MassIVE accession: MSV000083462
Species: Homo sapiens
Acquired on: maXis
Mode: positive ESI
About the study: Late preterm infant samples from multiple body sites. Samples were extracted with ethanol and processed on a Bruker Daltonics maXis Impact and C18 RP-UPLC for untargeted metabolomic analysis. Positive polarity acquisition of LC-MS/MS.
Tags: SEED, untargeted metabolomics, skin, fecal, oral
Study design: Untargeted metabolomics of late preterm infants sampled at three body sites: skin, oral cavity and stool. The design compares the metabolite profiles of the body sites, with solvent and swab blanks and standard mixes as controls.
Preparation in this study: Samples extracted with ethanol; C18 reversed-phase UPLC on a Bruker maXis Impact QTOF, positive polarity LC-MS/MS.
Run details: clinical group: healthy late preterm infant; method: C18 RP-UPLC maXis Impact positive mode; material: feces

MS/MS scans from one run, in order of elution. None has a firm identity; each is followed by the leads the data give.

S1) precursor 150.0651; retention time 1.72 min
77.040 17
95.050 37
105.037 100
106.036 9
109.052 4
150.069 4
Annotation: Ion formula probably C7H8N3O+. This scan alone may not settle the call. Some main peaks are unassigned, so the spectrum may be mixed.

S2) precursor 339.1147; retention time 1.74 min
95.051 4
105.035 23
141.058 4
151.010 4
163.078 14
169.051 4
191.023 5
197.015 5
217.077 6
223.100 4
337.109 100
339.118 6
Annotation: [M+Na]+ of C18H18O5; best candidate, uncertain: Diethylene glycol dibenzoate, O=C(OCCOCCOC(=O)c1ccccc1)c1ccccc1. The selected precursor is its M+2 isotope peak.

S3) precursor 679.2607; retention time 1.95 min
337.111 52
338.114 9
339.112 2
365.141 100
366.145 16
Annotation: Formula candidates: C33H43O15+ 0.47.

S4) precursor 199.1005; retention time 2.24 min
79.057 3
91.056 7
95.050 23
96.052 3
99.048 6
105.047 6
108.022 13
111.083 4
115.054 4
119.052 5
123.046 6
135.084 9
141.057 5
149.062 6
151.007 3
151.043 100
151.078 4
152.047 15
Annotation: Probably not a sample metabolite as such: calcium adduct ion, CaC9H19O2+.

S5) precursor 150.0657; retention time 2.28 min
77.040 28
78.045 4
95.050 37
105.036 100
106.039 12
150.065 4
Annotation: C7H8N3O+; most likely C7H7N3O as [M+H]+. No structure assigned. Some main peaks are unassigned, so the spectrum may be mixed.

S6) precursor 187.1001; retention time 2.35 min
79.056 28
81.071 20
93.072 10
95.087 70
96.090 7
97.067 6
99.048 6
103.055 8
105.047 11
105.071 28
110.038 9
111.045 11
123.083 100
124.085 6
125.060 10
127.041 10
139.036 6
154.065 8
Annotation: Small ions: 123.083 C8H11O+, 95.087 C7H11+, 93.072 C7H9+, 81.071 C6H9+, 79.056 C6H7+.

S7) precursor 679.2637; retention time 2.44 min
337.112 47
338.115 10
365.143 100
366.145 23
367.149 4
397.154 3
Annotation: Formula candidates: C33H43O15+ 0.25.

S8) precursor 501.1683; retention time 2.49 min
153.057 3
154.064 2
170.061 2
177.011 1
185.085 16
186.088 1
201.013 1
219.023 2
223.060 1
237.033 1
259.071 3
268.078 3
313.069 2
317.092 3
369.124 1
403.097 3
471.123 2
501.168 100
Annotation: Formula candidates: C25H29N2O7S+ 0.09.

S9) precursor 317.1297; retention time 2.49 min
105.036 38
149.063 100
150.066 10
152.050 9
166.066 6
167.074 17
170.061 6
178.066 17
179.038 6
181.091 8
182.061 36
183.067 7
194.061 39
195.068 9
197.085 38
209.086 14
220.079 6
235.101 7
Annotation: Ion formula probably C18H19O5+. The selected precursor is its M+2 isotope peak.

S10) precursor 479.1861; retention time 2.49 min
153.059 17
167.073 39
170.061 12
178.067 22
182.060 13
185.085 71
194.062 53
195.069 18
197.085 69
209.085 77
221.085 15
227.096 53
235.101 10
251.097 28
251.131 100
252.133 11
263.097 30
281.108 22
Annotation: Formula candidates: C19H31N2O12+ 0.09.

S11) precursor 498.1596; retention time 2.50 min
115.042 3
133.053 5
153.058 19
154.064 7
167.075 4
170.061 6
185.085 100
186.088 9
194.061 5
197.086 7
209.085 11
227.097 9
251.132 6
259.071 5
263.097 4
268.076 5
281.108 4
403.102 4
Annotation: Formula candidates: C22H28NO12+ 0.32.

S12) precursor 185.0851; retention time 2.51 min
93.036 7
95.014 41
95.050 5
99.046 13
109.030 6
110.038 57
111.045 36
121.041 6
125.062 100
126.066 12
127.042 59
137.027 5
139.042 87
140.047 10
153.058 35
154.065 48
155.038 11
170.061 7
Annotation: Mass differences fit CH4O to 153.058, C2H6O to 139.042.

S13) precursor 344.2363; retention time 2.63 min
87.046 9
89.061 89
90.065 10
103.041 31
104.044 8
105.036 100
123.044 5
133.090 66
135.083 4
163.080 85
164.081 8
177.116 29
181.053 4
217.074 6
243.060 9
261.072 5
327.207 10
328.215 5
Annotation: Small ions: 89.061 C4H9O2+, 87.046 C4H7O2+.

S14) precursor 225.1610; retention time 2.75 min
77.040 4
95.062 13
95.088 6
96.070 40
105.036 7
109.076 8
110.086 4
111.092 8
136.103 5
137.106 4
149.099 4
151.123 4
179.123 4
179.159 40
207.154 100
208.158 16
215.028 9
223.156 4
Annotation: Ion formula probably C12H21N2O2+. This scan alone may not settle the call.

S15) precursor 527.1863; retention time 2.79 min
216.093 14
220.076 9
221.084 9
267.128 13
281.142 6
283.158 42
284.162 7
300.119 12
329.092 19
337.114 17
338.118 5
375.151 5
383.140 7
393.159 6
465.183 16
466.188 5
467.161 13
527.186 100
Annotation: Formula candidates: C23H31N2O12+ 0.09.

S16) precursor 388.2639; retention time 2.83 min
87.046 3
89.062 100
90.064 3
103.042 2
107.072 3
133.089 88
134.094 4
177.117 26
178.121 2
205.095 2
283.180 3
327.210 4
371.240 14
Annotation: Mass differences fit NH3 to 371.240. Small ions: 89.062 C4H9O2+.

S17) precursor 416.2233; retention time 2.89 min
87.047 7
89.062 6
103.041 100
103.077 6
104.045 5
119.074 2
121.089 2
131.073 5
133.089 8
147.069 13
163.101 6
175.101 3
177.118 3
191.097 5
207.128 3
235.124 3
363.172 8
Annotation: C20H34NO8+; most likely C20H33NO8 as [M+H]+. No structure assigned. This scan alone may not settle the call.
Peaks: 103.077 C5H11O2+; 89.062 C4H9O2+
Structure candidates for C20H33NO8 [M+H]+, most likely first: COC(=O)CCC(=O)OCCN1C(C)(C)CC(OC(=O)CCC(=O)O)CC1(C)C (in silico) 0.14; other 0.86

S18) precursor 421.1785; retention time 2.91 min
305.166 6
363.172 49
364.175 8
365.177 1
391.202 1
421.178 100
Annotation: Formula candidates: C21H29N2O5S+ 0.38.

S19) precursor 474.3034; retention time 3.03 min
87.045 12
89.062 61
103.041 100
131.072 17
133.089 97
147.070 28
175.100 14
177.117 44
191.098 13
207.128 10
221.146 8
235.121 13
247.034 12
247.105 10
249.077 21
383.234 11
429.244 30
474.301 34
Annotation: Mass differences fit C2H7N to 429.244. Small ions: 89.062 C4H9O2+, 87.045 C4H7O2+.

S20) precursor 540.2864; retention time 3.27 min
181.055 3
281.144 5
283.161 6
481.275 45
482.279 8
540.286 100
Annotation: Ion formula probably C25H42N5O6S+. This scan alone may not settle the call.

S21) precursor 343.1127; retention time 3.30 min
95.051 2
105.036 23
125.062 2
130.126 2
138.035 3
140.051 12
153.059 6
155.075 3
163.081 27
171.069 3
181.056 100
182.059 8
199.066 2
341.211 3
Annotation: Formula candidates: C18H19N2O3S+ 0.18.

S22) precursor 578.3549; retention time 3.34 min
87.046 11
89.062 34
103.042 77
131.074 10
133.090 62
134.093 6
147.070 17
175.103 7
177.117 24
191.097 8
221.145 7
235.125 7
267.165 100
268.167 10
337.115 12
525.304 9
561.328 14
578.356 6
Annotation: Mass differences fit NH3 to 561.328. Small ions: 87.046 C4H7O2+.

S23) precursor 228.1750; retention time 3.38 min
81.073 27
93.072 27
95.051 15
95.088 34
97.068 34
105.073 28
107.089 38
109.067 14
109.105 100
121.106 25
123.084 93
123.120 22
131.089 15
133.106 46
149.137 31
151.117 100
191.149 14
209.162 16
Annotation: Small ions: 95.051 C6H7O+.

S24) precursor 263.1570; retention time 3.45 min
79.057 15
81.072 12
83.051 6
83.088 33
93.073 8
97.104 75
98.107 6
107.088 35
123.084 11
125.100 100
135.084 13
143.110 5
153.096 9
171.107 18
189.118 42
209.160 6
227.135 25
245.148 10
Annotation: Mass differences fit H2O to 245.148, 2 H2O to 227.135.

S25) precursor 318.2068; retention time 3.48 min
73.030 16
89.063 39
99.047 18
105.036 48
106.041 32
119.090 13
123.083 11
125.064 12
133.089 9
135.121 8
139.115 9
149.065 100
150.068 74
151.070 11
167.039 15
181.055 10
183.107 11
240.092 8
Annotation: The ion is C19H28NO3+. Some main peaks are unassigned, so the spectrum may be mixed.
